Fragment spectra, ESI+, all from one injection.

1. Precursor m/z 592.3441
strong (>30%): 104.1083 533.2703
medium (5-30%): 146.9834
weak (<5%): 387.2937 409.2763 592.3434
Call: Tentatively the lipid LPC 22:5 (C30H52NO7P, [M+Na]+). tR 21.0 min.
Fragment ions: 592.3434 C30H52NNaO7P+ (precursor) | 533.2703 C27H43NaO7P+ (loss of C3H9N) | 146.9834 C2H5NaO4P+ | 104.1083 C5H14NO+

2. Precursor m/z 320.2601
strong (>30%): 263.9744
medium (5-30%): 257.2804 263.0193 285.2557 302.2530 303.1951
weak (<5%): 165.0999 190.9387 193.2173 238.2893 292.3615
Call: Best ion formula, uncertain: C20H34NO2+. Some main peaks are unassigned, so the spectrum may be mixed. tR 21.1 min.

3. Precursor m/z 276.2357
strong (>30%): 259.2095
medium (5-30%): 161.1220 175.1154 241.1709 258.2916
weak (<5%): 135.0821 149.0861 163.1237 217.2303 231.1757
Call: Composition C18H30NO+; not identified further. This scan alone may not settle the call. tR 21.1 min.
Fragment ions: 259.2095 C18H27O+ (loss of NH3)

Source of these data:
Organism: Mus musculus
Instrument: LTQ Orbitrap Velos
Preparation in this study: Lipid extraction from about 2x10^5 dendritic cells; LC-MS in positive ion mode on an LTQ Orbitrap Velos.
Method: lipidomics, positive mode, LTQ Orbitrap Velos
Material: dendritic cells
Treatment: mock inoculum
Time: 4 h
Dataset: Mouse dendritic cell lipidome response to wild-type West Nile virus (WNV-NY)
Tags: omics, proteomics, West Nile virus
